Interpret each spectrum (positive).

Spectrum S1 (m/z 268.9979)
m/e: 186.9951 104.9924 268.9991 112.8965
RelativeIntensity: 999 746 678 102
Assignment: Reads as salt cluster ion (C6H9O6Na4+). (p = 0.97). Retention time: 0.4 min.

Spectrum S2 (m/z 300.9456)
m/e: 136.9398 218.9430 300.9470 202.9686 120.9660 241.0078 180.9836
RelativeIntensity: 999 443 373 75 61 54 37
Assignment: Reads as inorganic or metal-containing ion. (p = 0.80). Retention time: 0.4 min.

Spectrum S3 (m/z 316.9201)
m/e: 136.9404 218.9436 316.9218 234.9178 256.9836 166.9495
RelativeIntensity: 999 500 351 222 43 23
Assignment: Reads as salt cluster ion (C4H9O8PNaK2+). (p = 0.97). Retention time: 0.4 min.

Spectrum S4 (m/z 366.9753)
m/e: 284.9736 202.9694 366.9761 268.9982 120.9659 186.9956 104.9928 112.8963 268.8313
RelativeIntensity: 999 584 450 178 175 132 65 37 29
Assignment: Reads as inorganic or metal-containing ion. (p = 0.80). Retention time: 0.4 min.

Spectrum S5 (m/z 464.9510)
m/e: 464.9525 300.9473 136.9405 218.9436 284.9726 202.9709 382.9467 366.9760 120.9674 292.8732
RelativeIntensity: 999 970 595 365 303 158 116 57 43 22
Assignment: Reads as inorganic or metal-containing ion. (p = 0.80). Retention time: 0.4 min.

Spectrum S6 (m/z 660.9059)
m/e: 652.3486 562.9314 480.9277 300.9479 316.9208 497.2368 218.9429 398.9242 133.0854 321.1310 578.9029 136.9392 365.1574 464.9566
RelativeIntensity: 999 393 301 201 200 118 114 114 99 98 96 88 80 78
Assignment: Reads as inorganic or metal-containing ion. (p = 0.80). Retention time: 0.4 min.

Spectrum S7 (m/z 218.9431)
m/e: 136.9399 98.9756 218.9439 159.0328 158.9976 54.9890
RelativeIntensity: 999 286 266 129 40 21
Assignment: Reads as inorganic or metal-containing ion. (p = 0.80). Retention time: 0.4 min.

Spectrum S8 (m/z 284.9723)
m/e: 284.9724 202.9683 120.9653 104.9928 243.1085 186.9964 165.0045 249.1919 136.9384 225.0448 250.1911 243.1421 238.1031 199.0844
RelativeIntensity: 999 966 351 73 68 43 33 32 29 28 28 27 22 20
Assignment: Reads as inorganic or metal-containing ion. (p = 0.80). Retention time: 0.5 min.

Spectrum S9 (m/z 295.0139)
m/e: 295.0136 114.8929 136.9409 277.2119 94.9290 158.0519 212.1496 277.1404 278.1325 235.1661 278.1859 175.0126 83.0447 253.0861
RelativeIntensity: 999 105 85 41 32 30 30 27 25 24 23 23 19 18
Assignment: Reads as inorganic or metal-containing ion. This scan alone may not settle the call. (p = 0.78). Retention time: 0.5 min.

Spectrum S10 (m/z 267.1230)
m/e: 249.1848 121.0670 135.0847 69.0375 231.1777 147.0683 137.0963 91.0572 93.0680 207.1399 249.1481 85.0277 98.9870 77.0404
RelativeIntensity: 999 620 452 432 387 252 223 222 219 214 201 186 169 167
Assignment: Best ion formula, uncertain: C14H19O5+. This scan alone may not settle the call. Retention time: 0.5 min.

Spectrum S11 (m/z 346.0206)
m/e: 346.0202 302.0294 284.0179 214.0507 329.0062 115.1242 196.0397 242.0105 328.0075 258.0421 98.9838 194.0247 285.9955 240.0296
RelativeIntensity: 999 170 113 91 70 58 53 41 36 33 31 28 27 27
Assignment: Reads as metal adduct ion. (p = 0.65). Retention time: 0.5 min.

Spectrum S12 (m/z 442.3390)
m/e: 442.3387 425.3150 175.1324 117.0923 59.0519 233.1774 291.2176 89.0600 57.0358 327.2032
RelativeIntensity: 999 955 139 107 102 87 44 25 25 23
ion: [precursor] [C21H45O8+] [C9H19O3+] [C6H13O2+] - - - - - -
Assignment: Likely PPG (7), CC(O)COC(C)COC(C)COC(C)COC(C)COC(C)COC(C)CO or a close isomer (C21H44O8, [M+NH4]+). Likely class: Organooxygen compounds. (p = 0.77). Retention time: 0.5 min.
Ranked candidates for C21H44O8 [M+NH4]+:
- 41% PPG (7), CC(O)COC(C)COC(C)COC(C)COC(C)COC(C)COC(C)CO
- 7% CC(O)COCC(C)OCC(C)OCC(C)OCC(C)OCC(C)OCC(C)O
- 6% OCCCOCCCOCCCOCCCOCCCOCCCOCCCO
- 46% none of these

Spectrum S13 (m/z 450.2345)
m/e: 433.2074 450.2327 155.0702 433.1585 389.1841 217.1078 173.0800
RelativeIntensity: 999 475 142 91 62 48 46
ion: [C20H33O10+] [precursor] [C8H11O3+] - [C18H29O9+] [C10H17O5+] [C8H13O4+]
Assignment: [M+NH4]+ of C20H32O10, probably 1,4,7,14,17,20-hexaoxacyclohexacosane-8,13,21,26-tetrone, O=C1CCCCC(=O)OCCOCCOC(=O)CCCCC(=O)OCCOCCO1. (p = 0.74). Retention time: 0.5 min.
Ranked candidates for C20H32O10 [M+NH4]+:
- 74% 1,4,7,14,17,20-hexaoxacyclohexacosane-8,13,21,26-tetrone, O=C1CCCCC(=O)OCCOCCOC(=O)CCCCC(=O)OCCOCCO1
- 26% none of these

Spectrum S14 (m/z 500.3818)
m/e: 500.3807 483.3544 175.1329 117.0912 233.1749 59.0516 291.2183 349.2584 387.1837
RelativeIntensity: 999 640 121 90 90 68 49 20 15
ion: [precursor] [C24H51O9+] [C9H19O3+] [C6H13O2+] [C12H25O4+] - - - -
Assignment: Tentatively PPG (8), CC(O)COC(C)COC(C)COC(C)COC(C)COC(C)COC(C)COC(C)CO or a related isomer (C24H50O9, [M+NH4]+). (p = 0.68). Retention time: 0.5 min.
Ranked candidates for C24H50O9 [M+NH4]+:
- 20% PPG (8), CC(O)COC(C)COC(C)COC(C)COC(C)COC(C)COC(C)COC(C)CO
- 7% CC(O)COC(C)COC(C)COC(C)COCC(C)OCC(C)OCC(C)OCC(C)O
- 6% OCCCOCCCOCCCOCCCOCCCOCCCOCCCOCCCO
- 67% none of these

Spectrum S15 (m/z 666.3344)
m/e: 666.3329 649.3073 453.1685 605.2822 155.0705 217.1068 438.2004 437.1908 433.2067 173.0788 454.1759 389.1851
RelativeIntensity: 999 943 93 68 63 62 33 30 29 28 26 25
ion: [precursor] [C30H49O15+] - [C28H45O14+] [C8H11O3+] [C10H17O5+] - - - - - -
Assignment: Likely formula C30H48O15 ([M+NH4]+, ion C30H52NO15+). (p = 0.73). Retention time: 0.5 min.
Ranked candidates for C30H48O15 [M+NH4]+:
- 20% O=C1CCCCC(=O)OCCOCCOC(=O)CCCCC(=O)OCCOCCOC(=O)CCCCC(=O)OCCOCCO1 (in silico)
- 80% none of these

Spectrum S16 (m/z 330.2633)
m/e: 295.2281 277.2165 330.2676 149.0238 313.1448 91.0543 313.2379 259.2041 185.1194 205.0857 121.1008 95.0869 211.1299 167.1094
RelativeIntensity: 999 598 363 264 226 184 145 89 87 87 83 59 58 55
ion: [C18H31O3+] [C18H29O2+] [precursor] - - [C7H7+] [C18H33O4+] - - - [C9H13+] [C7H11+] - -
Assignment: Best ion formula, uncertain: C18H36NO4+. This scan alone may not settle the call. (p = 0.74). Retention time: 0.5 min.

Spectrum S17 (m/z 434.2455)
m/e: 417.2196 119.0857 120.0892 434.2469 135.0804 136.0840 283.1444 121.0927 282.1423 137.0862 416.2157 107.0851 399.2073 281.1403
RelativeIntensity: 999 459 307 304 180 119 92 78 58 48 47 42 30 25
ion: [C26H29N2O3+] [C9H11+] - [precursor] [C9H11O+] - [C17H19N2O2+] - - - - [C8H11+] - -
Assignment: Best ion formula, uncertain: C26H32N3O3+. This scan alone may not settle the call. (p = 0.76). Retention time: 0.5 min.

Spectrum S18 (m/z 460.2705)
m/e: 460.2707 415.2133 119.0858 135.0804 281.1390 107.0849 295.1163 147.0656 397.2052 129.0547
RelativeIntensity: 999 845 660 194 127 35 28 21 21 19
ion: [precursor] [C24H31O6+] [C9H11+] [C9H11O+] [C15H21O5+] [C8H11+] - - - -
Assignment: Best ion formula, uncertain: C26H38NO6+. (p = 0.59). Retention time: 0.5 min.

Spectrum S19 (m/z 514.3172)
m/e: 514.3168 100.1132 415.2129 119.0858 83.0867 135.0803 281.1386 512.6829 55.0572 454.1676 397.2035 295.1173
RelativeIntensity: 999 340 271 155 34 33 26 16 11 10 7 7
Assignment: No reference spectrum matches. Formula candidates: C30H44NO6+ (87% of fragment height). By mass alone: 119.0858 C9H11+, 100.1132 C6H14N+, 83.0867 C6H11+. Retention time: 0.5 min.

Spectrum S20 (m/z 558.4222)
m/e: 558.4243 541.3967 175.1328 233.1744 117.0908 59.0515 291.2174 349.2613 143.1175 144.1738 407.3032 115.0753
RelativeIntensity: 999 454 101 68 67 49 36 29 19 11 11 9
ion: [precursor] [C27H57O10+] [C9H19O3+] [C12H25O4+] [C6H13O2+] - [C15H31O5+] - - - - -
Assignment: Tentatively PPG (9), CC(O)COC(C)COC(C)COC(C)COC(C)COC(C)COC(C)COC(C)COC(C)CO (C27H56O10, [M+NH4]+). (p = 0.67). Retention time: 0.5 min.
Ranked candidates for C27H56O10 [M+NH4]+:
- 67% PPG (9), CC(O)COC(C)COC(C)COC(C)COC(C)COC(C)COC(C)COC(C)COC(C)CO
- 33% none of these

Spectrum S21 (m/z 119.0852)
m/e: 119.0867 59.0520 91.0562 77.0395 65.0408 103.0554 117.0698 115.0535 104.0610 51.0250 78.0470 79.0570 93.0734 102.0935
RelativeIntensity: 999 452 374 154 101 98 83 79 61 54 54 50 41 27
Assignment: Best ion formula, uncertain: C9H11+. Possibly formed in the source. Retention time: 0.6 min.

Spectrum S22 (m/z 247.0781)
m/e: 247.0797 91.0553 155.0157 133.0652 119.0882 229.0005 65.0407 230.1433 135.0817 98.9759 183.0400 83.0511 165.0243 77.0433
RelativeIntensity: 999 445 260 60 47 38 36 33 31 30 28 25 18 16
ion: [precursor] [C7H7+] [C7H7O2S+] [C9H9O+] - - - - [C9H11O+] - - - - -
Assignment: Best ion formula, uncertain: C14H15O2S+. Likely class: Benzene and substituted derivatives. (p = 0.77). Retention time: 0.6 min.
Ranked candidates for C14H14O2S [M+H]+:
- 38% 1-methyl-4-(4-methylphenyl)sulfonylbenzene, Cc1ccc(S(=O)(=O)c2ccc(C)cc2)cc1
- 62% none of these

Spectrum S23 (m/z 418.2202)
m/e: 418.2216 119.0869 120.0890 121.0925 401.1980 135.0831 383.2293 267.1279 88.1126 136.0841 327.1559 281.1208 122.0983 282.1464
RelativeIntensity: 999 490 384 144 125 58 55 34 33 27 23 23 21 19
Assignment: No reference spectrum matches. No formula scored well. By mass alone: 119.0869 C9H11+, 88.1126 C5H14N+. Retention time: 0.6 min.

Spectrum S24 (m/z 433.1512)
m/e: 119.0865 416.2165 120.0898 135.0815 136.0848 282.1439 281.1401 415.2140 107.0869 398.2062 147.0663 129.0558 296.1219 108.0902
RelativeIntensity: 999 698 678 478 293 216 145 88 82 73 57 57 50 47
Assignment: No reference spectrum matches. No formula scored well. By mass alone: 135.0815 C9H11O+, 129.0558 C6H9O3+, 119.0865 C9H11+, 107.0869 C8H11+. Retention time: 0.6 min.

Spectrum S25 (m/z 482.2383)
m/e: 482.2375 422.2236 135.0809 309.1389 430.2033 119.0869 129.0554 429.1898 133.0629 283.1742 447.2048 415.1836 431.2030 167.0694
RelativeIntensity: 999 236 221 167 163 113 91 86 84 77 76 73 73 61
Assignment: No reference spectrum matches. No formula scored well. By mass alone: 129.0554 C6H9O3+, 119.0869 C9H11+. Retention time: 0.6 min.

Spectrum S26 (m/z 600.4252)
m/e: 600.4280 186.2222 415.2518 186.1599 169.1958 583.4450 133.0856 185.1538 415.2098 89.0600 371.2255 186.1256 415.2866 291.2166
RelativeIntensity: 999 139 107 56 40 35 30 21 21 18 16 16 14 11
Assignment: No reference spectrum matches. No formula scored well. By mass alone: 169.1958 C12H25+, 89.0600 C4H9O2+. Retention time: 0.6 min.

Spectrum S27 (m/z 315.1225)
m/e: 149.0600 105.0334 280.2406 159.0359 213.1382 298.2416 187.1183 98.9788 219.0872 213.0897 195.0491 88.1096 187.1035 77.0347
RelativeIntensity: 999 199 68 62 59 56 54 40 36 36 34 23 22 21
ion: [C9H9O2+] [C7H5O+] - - - - - - - - - - - -
Assignment: Tentatively Diethylene glycol dibenzoate, O=C(OCCOCCOC(=O)c1ccccc1)c1ccccc1 (C18H18O5, [M+H]+). This scan alone may not settle the call. (p = 0.53). Retention time: 0.6 min.
Ranked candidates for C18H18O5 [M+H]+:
- 53% Diethylene glycol dibenzoate, O=C(OCCOCCOC(=O)c1ccccc1)c1ccccc1
- 47% none of these

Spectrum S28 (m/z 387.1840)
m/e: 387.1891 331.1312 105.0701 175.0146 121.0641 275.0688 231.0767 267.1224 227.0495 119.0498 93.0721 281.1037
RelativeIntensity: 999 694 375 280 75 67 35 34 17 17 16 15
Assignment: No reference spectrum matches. Formula candidates: C20H24FN4O3+ (83% of fragment height). By mass alone: 105.0701 C8H9+. Retention time: 0.6 min.

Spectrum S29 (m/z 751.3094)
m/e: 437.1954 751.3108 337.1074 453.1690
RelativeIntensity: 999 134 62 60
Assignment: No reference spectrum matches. Formula candidates: C40H51N2O8S2+ (100% of fragment height). Retention time: 0.7 min.

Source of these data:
Organism or sample type: Rattus norvegicus
Sample metadata: material: plasma; treatment: untrained control; sex: Male; time: 126 week of age; strain: low capacity runner (LCR); method: RP LC-QTOF
Data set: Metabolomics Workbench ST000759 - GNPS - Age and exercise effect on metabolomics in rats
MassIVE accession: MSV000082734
